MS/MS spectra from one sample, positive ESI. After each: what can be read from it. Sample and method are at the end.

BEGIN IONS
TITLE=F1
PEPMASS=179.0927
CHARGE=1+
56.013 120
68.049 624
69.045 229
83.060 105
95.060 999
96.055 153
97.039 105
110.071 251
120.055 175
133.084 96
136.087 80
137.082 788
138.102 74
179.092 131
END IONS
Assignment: Ion C8H11N4O+, likely [M+H]+ of C8H10N4O; structure open. Confidence 0.83. Retention time: 538 s.
Peaks:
m/z 179.092 precursor
m/z 137.082 C6H9N4+ (C2H2O lost)
m/z 136.087 C7H10N3+ (HNCO lost)
m/z 120.055 C6H6N3+ (C2H5NO lost)
m/z 110.071 C5H8N3+ (C3H3NO lost)
m/z 97.039 C4H5N2O+ (C4H6N2 lost)
m/z 96.055 C4H6N3+ (C4H5NO lost)
m/z 95.060 C5H7N2+ (C3H4N2O lost)
m/z 83.060 C4H7N2+ (C4H4N2O lost)
m/z 69.045 C3H5N2+
m/z 68.049 C4H6N+
m/z 56.013 C2H2NO+

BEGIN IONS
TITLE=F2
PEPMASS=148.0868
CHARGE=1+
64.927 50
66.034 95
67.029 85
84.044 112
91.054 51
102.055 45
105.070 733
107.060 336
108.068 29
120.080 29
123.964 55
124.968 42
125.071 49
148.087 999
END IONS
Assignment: The ion is C8H10N3+. Retention time: 539 s.

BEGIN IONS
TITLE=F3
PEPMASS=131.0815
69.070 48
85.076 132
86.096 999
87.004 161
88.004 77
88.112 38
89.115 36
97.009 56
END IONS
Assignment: Ion formula probably C5H11N2O2+. Some main peaks are unassigned, so the spectrum may be mixed. Retention time: 539 s.

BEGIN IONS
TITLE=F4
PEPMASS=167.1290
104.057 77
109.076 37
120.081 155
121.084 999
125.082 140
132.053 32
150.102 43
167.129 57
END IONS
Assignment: The ion is C8H15N4+. Some main peaks are unassigned, so the spectrum may be mixed. Retention time: 539 s.

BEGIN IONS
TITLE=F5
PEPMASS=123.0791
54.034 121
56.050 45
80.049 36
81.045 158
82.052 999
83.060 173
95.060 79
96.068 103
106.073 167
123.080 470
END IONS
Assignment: Mass differences fit HCN to 96.068. By mass alone: 95.060 C5H7N2+, 83.060 C4H7N2+, 81.045 C4H5N2+, 54.034 C3H4N+. Formula: undetermined. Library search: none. Retention time: 540 s.

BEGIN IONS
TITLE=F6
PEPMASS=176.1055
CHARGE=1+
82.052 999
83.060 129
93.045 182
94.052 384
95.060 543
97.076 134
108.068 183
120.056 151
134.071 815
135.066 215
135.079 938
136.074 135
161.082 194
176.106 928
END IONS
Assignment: By mass alone: 161.082 C8H9N4+, 135.066 C6H7N4+, 134.071 C7H8N3+, 120.056 C6H6N3+. Formula: undetermined. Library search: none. Retention time: 541 s.

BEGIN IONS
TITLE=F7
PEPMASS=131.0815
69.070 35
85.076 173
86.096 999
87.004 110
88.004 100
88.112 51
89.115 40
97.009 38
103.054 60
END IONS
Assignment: Ion C5H11N2O2+, likely [M+H]+ of C5H10N2O2; structure open. Some main peaks are unassigned, so the spectrum may be mixed. Retention time: 543 s.

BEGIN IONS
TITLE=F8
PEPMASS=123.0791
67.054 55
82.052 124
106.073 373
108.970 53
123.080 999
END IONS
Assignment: Ion formula probably C8H11O+. Retention time: 544 s.

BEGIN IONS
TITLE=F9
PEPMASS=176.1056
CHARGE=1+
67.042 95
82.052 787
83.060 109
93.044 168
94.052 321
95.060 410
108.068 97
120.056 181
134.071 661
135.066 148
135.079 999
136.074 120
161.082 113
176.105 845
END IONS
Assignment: By mass alone: 161.082 C8H9N4+, 135.066 C6H7N4+, 134.071 C7H8N3+, 120.056 C6H6N3+. Formula: undetermined. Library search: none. Retention time: 545 s.

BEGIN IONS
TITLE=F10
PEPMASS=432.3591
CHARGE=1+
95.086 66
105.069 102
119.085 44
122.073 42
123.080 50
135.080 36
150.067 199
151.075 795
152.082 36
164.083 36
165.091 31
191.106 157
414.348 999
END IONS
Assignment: Mass differences fit H2O to 414.348. Candidate ion formulas, none certain: C26H46N3O2+ (score 0.77, explains 95%). The first would be C26H45N3O2 as [M+H]+. Under C26H46N3O2+: main product ions: 414.348 C26H44N3O+, 191.106 C12H15O2+, 151.075 C9H11O2+, 123.080 C8H11O+, 119.085 C9H11+, 105.069 C8H9+, 95.086 C7H11+. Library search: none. Retention time: 548 s.

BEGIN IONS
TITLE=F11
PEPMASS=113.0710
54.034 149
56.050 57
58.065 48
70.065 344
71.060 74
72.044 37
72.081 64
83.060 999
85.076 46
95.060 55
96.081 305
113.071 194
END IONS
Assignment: Ion C5H9N2O+, likely [M+H]+ of C5H8N2O; structure open. Confidence 0.76. Retention time: 549 s.
Peaks:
m/z 113.071 precursor
m/z 95.060 C5H7N2+ (H2O lost)
m/z 85.076 C4H9N2+ (CO lost)
m/z 83.060 C4H7N2+ (CH2O lost)
m/z 71.060 C3H7N2+ (C2H2O lost)
m/z 70.065 C4H8N+ (HNCO lost)
m/z 58.065 C3H8N+ (C2HNO lost)
m/z 56.050 C3H6N+ (C2H3NO lost)
m/z 54.034 C3H4N+ (C2H5NO lost)

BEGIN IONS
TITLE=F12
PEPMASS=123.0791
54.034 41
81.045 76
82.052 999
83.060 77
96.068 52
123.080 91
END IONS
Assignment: By mass alone: 83.060 C4H7N2+, 81.045 C4H5N2+. Formula: undetermined. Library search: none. Retention time: 549 s.

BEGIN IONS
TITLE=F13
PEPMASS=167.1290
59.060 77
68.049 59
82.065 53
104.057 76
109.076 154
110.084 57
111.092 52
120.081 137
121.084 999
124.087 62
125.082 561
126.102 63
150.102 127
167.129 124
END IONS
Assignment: The ion is C8H15N4+. Retention time: 552 s.

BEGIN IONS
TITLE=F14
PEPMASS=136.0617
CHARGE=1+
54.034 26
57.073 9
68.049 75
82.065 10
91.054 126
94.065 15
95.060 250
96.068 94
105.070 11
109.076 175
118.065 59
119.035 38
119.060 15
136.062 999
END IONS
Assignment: The ion is C5H6N5+. Retention time: 554 s.

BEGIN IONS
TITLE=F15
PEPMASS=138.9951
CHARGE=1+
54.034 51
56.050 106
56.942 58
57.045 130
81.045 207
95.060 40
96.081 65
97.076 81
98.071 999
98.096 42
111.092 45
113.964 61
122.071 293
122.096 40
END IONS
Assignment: Probably not a sample metabolite as such: iron adduct ion, FeC4H7N2+. This scan alone may not settle the call. Confidence 0.89. Retention time: 554 s.

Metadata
Sample origin: Mus musculus
Instrument: Q Exactive
Study: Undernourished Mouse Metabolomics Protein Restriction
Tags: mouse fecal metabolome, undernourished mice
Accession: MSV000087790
